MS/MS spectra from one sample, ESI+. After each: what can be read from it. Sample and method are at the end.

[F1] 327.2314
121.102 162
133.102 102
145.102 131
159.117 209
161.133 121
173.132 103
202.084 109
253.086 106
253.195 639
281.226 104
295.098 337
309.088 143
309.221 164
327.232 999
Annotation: Precursor loses H2O to 309.221, CH2O2 to 281.226. Low-mass fragments fit 173.132 C13H17+, 161.133 C12H17+, 159.117 C12H15+, 145.102 C11H13+, 133.102 C10H13+, 121.102 C9H13+. Eluted at 238 s.

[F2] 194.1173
58.066 206 C3H8N+
93.070 22 C7H9+
107.050 36 C7H7O+ loss of C4H9NO
116.968 29
135.044 539 C8H7O2+ loss of C3H9N
136.047 39
194.118 999 C11H16NO2+ (precursor)
Annotation: [M]+ of C11H16NO2; best candidate, uncertain: (4-carboxyphenyl)methyl-trimethylazanium, C[N+](C)(C)Cc1ccc(C(=O)O)cc1. (p = 0.57). Eluted at 243 s.
Possible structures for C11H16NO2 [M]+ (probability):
(4-carboxyphenyl)methyl-trimethylazanium, C[N+](C)(C)Cc1ccc(C(=O)O)cc1 (0.57)
(3-carboxyphenyl)methyl-trimethylazanium, C[N+](C)(C)Cc1cccc(C(=O)O)c1 (0.06)
none of these (0.37)

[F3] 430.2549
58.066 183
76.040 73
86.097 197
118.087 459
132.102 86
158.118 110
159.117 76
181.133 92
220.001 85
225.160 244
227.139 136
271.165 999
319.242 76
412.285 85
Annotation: Ranked ion formulas (unconfirmed): C20H36N3O7+ (score 0.12, explains 78%). Low-mass fragments fit 159.117 C12H15+, 158.118 C8H16NO2+, 118.087 C5H12NO2+, 86.097 C5H12N+, 76.040 C2H6NO2+, 58.066 C3H8N+. Possible markers: 86.097 (leucine or isoleucine immonium). Eluted at 245 s.

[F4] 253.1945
102.131 84
143.085 92 C11H11+
145.101 120 C11H13+
147.038 64
171.116 145 C13H15+ loss of C6H10
253.195 999 C19H25+ (precursor)
Annotation: Tentative composition C19H25+. (p = 0.64). Eluted at 246 s.

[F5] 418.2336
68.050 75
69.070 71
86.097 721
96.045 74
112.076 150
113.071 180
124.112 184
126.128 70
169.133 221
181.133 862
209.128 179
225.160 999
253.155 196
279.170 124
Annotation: Ranked ion formulas (unconfirmed): C22H32N3O5+ (score 0.36, explains 97%). Low-mass fragments fit 126.128 C8H16N+, 124.112 C8H14N+, 113.071 C5H9N2O+, 112.076 C6H10NO+, 96.045 C5H6NO+, 86.097 C5H12N+, 69.070 C5H9+, 68.050 C4H6N+. Possible markers: 86.097 (leucine or isoleucine immonium). Eluted at 242 s.

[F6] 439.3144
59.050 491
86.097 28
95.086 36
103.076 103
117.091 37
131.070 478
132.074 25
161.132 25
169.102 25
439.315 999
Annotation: Ranked ion formulas (unconfirmed): C24H43N2O5+ (score 0.26, explains 88%). Low-mass fragments fit 169.102 C13H13+, 131.070 C6H11O3+, 117.091 C6H13O2+, 103.076 C5H11O2+, 95.086 C7H11+, 86.097 C5H12N+, 59.050 C3H7O+. Eluted at 257 s.

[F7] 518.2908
70.066 17 C4H8N+
84.024 15
86.097 20 C5H12N+
87.865 14
122.058 23 C5H9NNaO+
175.087 15
284.287 17
315.190 26
350.264 16
454.292 206 C26H41NNaO4+ loss of CH4OS
455.296 24
518.290 999 C27H45NNaO5S+ (precursor)
Annotation: Tentative composition C27H45NNaO5S+. This scan alone may not settle the call. (p = 0.69). Eluted at 244 s.

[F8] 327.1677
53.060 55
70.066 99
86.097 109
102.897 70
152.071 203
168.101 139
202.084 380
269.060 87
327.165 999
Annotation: Low-mass fragments fit 152.071 C8H10NO2+, 86.097 C5H12N+, 70.066 C4H8N+. Possible markers: 86.097 (leucine or isoleucine immonium), 70.066 (proline immonium). Eluted at 236 s.

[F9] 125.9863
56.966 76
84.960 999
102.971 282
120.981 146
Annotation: Likely calcium adduct ion: CaC3H4NO2+. (p = 0.65). Eluted at 241 s.

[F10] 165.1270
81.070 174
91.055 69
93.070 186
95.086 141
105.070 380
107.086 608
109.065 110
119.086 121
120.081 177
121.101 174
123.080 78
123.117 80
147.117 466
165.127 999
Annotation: Ranked ion formulas (unconfirmed): C11H17O+ (score 0.96, explains 77%). If C11H17O+: main product ions: 147.117 C11H15+, 123.117 C9H15+, 123.080 C8H11O+, 121.101 C9H13+, 119.086 C9H11+, 109.065 C7H9O+, 107.086 C8H11+, 105.070 C8H9+, 95.086 C7H11+, 93.070 C7H9+, 91.055 C7H7+, 81.070 C6H9+. Precursor loses H2O to 147.117, C2H2O to 123.117, C2H6O to 119.086, C4H8 to 109.065. Eluted at 253 s.

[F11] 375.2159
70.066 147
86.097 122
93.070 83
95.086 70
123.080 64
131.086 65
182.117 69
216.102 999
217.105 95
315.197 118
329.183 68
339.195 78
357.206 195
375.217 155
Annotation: Precursor loses H2O to 357.206, C2H4O2 to 315.197. Low-mass fragments fit 131.086 C10H11+, 95.086 C7H11+, 93.070 C7H9+, 86.097 C5H12N+, 70.066 C4H8N+. Eluted at 254 s.

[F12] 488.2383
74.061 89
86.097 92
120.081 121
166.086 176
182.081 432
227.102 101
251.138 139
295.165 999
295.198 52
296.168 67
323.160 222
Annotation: Ranked ion formulas (unconfirmed): C25H34N3O7+ (score 0.16, explains 86%). Low-mass fragments fit 120.081 C8H10N+, 86.097 C5H12N+, 74.061 C3H8NO+. Eluted at 251 s.

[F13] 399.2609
58.021 24
70.066 30 C4H8N+
83.086 30 C6H11+
95.086 39 C7H11+
107.049 85 C7H7O+
150.092 45 C9H12NO+
168.102 171 C9H14NO2+
252.867 34
275.173 38 C14H24N2NaO2+
275.954 37
293.185 67
309.964 34
381.312 46
399.263 999 C22H36N2NaO3+ (precursor)
Annotation: Likely formula C22H36N2O3 ([M+Na]+, ion C22H36N2NaO3+). Another ion of the same compound would help confirm this. (p = 0.87). Eluted at 257 s.

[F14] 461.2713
389.251 870 C18H38NaO7+ loss of C3H4O2
390.253 63
461.271 999 C21H42NaO9+ (precursor)
Annotation: Likely formula C21H42O9 ([M+Na]+, ion C21H42NaO9+). This scan alone may not settle the call. (p = 0.91). Eluted at 258 s.
Possible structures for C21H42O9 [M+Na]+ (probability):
CCCCCCOCCOCCOCCOCCOCCOCCOCCC(=O)O (0.35)
CC(O)COC(C)COC(C)COC(C)COC(C)COC(C)COCCC(=O)O (0.15)
none of these (0.50)

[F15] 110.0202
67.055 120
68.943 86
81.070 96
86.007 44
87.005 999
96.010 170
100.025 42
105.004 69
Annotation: Likely magnesium adduct ion: MgC2H4N3O+. This scan alone may not settle the call. (p = 0.90). Eluted at 261 s.

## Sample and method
Organism: Rattus norvegicus
Acquired on: Q Exactive
Treatment: prebiotic diet (GOS and polydextrose)
Latitude and longitude as deposited: 42.06 N, 87.67 W
Material: feces
Strain: Sprague Dawley
Time: time point 1
Extract: methanol-water methanol-water (1:1)
Method: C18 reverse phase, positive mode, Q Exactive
Dataset: ONR Primary - Stool and Plasma
Accession: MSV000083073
